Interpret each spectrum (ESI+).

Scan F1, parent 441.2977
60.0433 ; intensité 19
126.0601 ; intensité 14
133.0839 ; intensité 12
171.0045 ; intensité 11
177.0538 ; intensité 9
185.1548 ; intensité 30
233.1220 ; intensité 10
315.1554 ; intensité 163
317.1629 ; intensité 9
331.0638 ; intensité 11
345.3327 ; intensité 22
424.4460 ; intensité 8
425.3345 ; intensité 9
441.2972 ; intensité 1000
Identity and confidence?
Ion C26H42NaO4+, likely [M+Na]+ of C26H42O4; structure open. Estimated probability 0.71. Elutes at 9.5 min.
Fragment ions: m/z 177.0538 C10H9O3+ | m/z 315.1554 C17H24NaO4+ | m/z 441.2972 C26H42NaO4+ precursor
Ranked candidates for C26H42O4 [M+Na]+: Diisononyl phthalate, CC(C)CCCCCCOC(=O)c1ccccc1C(=O)OCCCCCCC(C)C 30% | Bis(3,5,5-trimethylhexyl) phthalate, CC(CCOC(=O)c1ccccc1C(=O)OCCC(C)CC(C)(C)C)CC(C)(C)C 8% | bis(2,5-dimethylheptyl) benzene-1,2-dicarboxylate, CCC(C)CCC(C)COC(=O)c1ccccc1C(=O)OCC(C)CCC(C)CC 4% | CCC(C)CCCCCOC(=O)c1ccccc1C(=O)OCC(C)CCC(C)CC 4% | CCCCC(CC)CCOC(=O)c1ccccc1C(=O)OCC(C)CCC(C)CC 3% | not listed 51%

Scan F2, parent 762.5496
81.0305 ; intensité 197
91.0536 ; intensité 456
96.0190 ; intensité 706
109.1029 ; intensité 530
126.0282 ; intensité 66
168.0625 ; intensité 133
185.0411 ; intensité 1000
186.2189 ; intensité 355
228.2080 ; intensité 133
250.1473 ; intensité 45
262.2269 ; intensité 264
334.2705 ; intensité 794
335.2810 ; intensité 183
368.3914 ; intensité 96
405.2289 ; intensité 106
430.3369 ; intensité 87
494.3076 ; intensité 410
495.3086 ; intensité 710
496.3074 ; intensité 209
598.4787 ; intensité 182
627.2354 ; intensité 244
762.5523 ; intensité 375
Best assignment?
Small ions: 96.0190 C3H2N3O+, 91.0536 C7H7+. Commonly read as 91.0536 (benzyl or tropylium), though other structures fit. Elutes at 9.7 min.

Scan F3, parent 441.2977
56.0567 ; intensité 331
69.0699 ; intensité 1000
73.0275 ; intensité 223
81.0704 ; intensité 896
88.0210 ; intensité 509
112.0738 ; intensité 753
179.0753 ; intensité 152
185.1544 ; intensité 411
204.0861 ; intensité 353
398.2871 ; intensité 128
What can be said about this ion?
Tentatively Diisononyl phthalate, CC(C)CCCCCCOC(=O)c1ccccc1C(=O)OCCCCCCC(C)C or a related isomer (C26H42O4, [M+Na]+). Class: Benzene and substituted derivatives. A better scan would help confirm this. Estimated probability 0.61. Elutes at 9.5 min.
Fragment ions: m/z 69.0699 C5H9+ | m/z 73.0275 C3H5O2+ | m/z 81.0704 C6H9+ | m/z 185.1544 C11H21O2+
Ranked candidates for C26H42O4 [M+Na]+: Diisononyl phthalate, CC(C)CCCCCCOC(=O)c1ccccc1C(=O)OCCCCCCC(C)C 38% | Bis(3,5,5-trimethylhexyl) phthalate, CC(CCOC(=O)c1ccccc1C(=O)OCCC(C)CC(C)(C)C)CC(C)(C)C 16% | Di(2,6-dimethyl-4-heptyl) phthalate, CC(C)CC(CC(C)C)OC(=O)c1ccccc1C(=O)OC(CC(C)C)CC(C)C 7% | bis(2,4-dimethylheptyl) benzene-1,2-dicarboxylate, CCCC(C)CC(C)COC(=O)c1ccccc1C(=O)OCC(C)CC(C)CCC 6% | Dinonyl phthalate, CCCCCCCCCOC(=O)c1ccccc1C(=O)OCCCCCCCCC 4% | not listed 29%

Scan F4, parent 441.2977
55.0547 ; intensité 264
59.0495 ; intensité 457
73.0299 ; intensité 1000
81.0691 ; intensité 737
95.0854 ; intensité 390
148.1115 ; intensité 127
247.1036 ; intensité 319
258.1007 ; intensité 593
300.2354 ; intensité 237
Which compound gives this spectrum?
Composition C26H42NaO4+; not identified further. A better scan would help confirm this. Much of the strong signal is not assigned to this ion. Elutes at 9.6 min.

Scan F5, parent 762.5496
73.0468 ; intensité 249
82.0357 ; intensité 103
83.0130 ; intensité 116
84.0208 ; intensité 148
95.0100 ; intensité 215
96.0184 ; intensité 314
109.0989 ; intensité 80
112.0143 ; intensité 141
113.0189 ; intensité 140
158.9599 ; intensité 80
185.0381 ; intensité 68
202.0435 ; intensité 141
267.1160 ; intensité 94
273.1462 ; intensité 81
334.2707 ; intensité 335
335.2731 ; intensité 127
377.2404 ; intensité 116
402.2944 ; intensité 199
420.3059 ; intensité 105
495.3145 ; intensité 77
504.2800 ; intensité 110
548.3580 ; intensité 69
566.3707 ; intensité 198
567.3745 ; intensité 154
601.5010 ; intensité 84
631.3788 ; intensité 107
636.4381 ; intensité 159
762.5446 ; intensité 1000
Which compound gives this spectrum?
Small ions: 96.0184 C3H2N3O+, 83.0130 C4H3O2+. Elutes at 9.7 min.

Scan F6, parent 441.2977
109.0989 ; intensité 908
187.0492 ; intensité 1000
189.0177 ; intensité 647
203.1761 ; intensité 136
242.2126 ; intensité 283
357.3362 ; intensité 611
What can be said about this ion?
Ion formula probably C26H42NaO4+. Much of the strong signal is not assigned to this ion. Elutes at 9.7 min.

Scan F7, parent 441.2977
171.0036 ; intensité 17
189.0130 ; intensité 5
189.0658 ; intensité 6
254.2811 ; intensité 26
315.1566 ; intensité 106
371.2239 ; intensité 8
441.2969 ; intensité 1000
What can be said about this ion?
Tentatively Diisononyl phthalate, CC(C)CCCCCCOC(=O)c1ccccc1C(=O)OCCCCCCC(C)C or a related isomer (C26H42O4, [M+Na]+). A better scan would help confirm this. Estimated probability 0.69. Elutes at 9.7 min.
Fragment ions: m/z 315.1566 C17H24NaO4+ | m/z 441.2969 C26H42NaO4+ precursor
Ranked candidates for C26H42O4 [M+Na]+: Diisononyl phthalate, CC(C)CCCCCCOC(=O)c1ccccc1C(=O)OCCCCCCC(C)C 46% | Bis(3,5,5-trimethylhexyl) phthalate, CC(CCOC(=O)c1ccccc1C(=O)OCCC(C)CC(C)(C)C)CC(C)(C)C 11% | bis(2,4-dimethylheptyl) benzene-1,2-dicarboxylate, CCCC(C)CC(C)COC(=O)c1ccccc1C(=O)OCC(C)CC(C)CCC 7% | Dinonyl phthalate, CCCCCCCCCOC(=O)c1ccccc1C(=O)OCCCCCCCCC 5% | Di(2,6-dimethyl-4-heptyl) phthalate, CC(C)CC(CC(C)C)OC(=O)c1ccccc1C(=O)OC(CC(C)C)CC(C)C 4% | not listed 27%

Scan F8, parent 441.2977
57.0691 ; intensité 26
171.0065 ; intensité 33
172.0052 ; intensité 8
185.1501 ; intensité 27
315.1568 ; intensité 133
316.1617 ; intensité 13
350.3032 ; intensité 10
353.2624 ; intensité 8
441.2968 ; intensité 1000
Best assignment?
Composition C26H42NaO4+; not identified further. A better scan would help confirm this. Estimated probability 0.90. Elutes at 9.6 min.
Fragment ions: m/z 57.0691 C4H9+ | m/z 315.1568 C17H24NaO4+ | m/z 441.2968 C26H42NaO4+ precursor
Ranked candidates for C26H42O4 [M+Na]+: Diisononyl phthalate, CC(C)CCCCCCOC(=O)c1ccccc1C(=O)OCCCCCCC(C)C 30% | bis(2,5-dimethylheptyl) benzene-1,2-dicarboxylate, CCC(C)CCC(C)COC(=O)c1ccccc1C(=O)OCC(C)CCC(C)CC 4% | Bis(3,5,5-trimethylhexyl) phthalate, CC(CCOC(=O)c1ccccc1C(=O)OCCC(C)CC(C)(C)C)CC(C)(C)C 4% | bis(2-ethylheptyl) benzene-1,2-dicarboxylate, CCCCCC(CC)COC(=O)c1ccccc1C(=O)OCC(CC)CCCCC 4% | bis(2-methyloctyl) benzene-1,2-dicarboxylate, CCCCCCC(C)COC(=O)c1ccccc1C(=O)OCC(C)CCCCCC 3% | not listed 55%

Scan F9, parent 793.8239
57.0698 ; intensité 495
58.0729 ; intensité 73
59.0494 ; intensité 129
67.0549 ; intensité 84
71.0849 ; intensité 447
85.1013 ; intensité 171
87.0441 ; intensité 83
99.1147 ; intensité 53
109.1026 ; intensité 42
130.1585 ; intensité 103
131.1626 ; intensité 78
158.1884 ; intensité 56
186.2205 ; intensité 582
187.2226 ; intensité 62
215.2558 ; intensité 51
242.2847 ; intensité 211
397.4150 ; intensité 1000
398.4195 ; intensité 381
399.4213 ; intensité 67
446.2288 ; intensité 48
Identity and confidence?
Ion formula probably C50H105N4O2+. A better scan would help confirm this. Estimated probability 0.78. Elutes at 9.8 min.
Fragment ions: m/z 57.0698 C4H9+ | m/z 59.0494 C3H7O+ | m/z 67.0549 C5H7+ | m/z 71.0849 C5H11+ | m/z 85.1013 C6H13+ | m/z 87.0441 C4H7O2+ | m/z 130.1585 C8H20N+ | m/z 186.2205 C12H28N+ | m/z 242.2847 C16H36N+ | m/z 397.4150 C25H53N2O+

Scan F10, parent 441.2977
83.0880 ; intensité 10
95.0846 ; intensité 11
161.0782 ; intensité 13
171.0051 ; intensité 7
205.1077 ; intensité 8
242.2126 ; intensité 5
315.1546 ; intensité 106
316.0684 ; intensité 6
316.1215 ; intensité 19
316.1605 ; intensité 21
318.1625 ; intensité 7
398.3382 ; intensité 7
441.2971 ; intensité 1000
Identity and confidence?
Composition C26H42NaO4+; not identified further. A better scan would help confirm this. Elutes at 9.5 min.

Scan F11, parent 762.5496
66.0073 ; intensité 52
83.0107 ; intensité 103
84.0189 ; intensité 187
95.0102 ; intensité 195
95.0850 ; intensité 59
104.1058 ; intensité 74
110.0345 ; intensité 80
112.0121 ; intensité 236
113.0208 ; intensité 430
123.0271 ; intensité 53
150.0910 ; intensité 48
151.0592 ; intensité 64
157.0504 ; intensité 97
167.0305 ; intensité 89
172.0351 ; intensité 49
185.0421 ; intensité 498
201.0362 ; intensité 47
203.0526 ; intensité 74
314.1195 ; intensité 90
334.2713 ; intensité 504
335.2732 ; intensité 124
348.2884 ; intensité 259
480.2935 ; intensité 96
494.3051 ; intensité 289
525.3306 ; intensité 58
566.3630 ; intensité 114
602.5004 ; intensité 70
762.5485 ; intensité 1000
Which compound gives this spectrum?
Small ions: 110.0345 C4H4N3O+, 95.0850 C7H11+. Elutes at 9.6 min.

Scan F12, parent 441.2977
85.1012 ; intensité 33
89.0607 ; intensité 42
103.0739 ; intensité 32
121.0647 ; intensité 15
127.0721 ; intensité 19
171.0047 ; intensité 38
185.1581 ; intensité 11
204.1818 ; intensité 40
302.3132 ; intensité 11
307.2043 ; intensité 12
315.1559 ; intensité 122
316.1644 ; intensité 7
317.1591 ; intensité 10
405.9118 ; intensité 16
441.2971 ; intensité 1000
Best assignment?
Ion C26H42NaO4+, likely [M+Na]+ of C26H42O4; structure open. Estimated probability 0.71. Elutes at 9.6 min.
Fragment ions: m/z 85.1012 C6H13+ | m/z 121.0647 C8H9O+ | m/z 127.0721 C5H12NaO2+ | m/z 307.2043 C20H28NaO+ | m/z 315.1559 C17H24NaO4+ | m/z 441.2971 C26H42NaO4+ precursor
Ranked candidates for C26H42O4 [M+Na]+: Diisononyl phthalate, CC(C)CCCCCCOC(=O)c1ccccc1C(=O)OCCCCCCC(C)C 44% | Bis(3,5,5-trimethylhexyl) phthalate, CC(CCOC(=O)c1ccccc1C(=O)OCCC(C)CC(C)(C)C)CC(C)(C)C 3% | not listed 53%

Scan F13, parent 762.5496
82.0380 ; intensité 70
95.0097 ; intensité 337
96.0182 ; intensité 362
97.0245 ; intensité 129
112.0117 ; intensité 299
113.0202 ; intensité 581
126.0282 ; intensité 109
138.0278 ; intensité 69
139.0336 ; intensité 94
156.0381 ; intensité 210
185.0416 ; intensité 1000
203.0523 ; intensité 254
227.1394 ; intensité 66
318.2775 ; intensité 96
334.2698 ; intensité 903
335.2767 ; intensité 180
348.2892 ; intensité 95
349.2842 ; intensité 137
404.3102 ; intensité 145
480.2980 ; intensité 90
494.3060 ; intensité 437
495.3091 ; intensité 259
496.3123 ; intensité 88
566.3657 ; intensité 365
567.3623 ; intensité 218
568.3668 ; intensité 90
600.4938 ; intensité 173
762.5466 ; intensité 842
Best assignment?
Tentatively the lipid HexCer 36:3;O3 (C42H77NO9, [M+Na]+). Estimated probability 0.57. Elutes at 9.6 min.
Fragment ions: m/z 95.0097 C3H4NaO2+ | m/z 113.0202 C3H6NaO3+ | m/z 185.0416 C6H10NaO5+ | m/z 203.0523 C6H12NaO6+ | m/z 227.1394 C14H20NaO+ | m/z 334.2698 C19H37NNaO2+ | m/z 348.2892 C22H38NO2+ | m/z 480.2980 C26H42NO7+ | m/z 494.3060 C25H45NNaO7+ | m/z 600.4938 C36H67NNaO4+ | m/z 762.5466 C42H77NNaO9+ precursor

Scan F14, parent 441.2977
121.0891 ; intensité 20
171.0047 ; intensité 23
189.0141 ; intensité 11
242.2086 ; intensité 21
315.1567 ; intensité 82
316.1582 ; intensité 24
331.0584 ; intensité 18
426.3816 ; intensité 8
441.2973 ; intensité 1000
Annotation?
Composition C26H42NaO4+; not identified further. Class: Benzene and substituted derivatives. A better scan would help confirm this. Estimated probability 0.94. Elutes at 9.6 min.
Fragment ions: m/z 315.1567 C17H24NaO4+ | m/z 441.2973 C26H42NaO4+ precursor
Ranked candidates for C26H42O4 [M+Na]+: Diisononyl phthalate, CC(C)CCCCCCOC(=O)c1ccccc1C(=O)OCCCCCCC(C)C 30% | bis(2,5-dimethylheptyl) benzene-1,2-dicarboxylate, CCC(C)CCC(C)COC(=O)c1ccccc1C(=O)OCC(C)CCC(C)CC 3% | Bis(3,5,5-trimethylhexyl) phthalate, CC(CCOC(=O)c1ccccc1C(=O)OCCC(C)CC(C)(C)C)CC(C)(C)C 3% | CCCCC(CC)CCOC(=O)c1ccccc1C(=O)OCC(C)CCC(C)CC 3% | bis(2-methyloctyl) benzene-1,2-dicarboxylate, CCCCCCC(C)COC(=O)c1ccccc1C(=O)OCC(C)CCCCCC 3% | not listed 58%

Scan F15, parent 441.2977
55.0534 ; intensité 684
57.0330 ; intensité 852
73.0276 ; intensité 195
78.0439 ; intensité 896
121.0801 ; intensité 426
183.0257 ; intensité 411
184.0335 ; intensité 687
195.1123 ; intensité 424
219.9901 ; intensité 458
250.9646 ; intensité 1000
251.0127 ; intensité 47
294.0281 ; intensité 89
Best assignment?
Composition C26H42NaO4+; not identified further. A better scan would help confirm this. Much of the strong signal is not assigned to this ion. Elutes at 9.6 min.

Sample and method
Organism or sample type: Tunicata
Acquired on: 6545 Q-TOF LC/MS
Preparation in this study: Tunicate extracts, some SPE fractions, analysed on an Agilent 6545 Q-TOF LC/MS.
Material: tunicate
Method: Agilent 6545 Q-TOF LC/MS
Data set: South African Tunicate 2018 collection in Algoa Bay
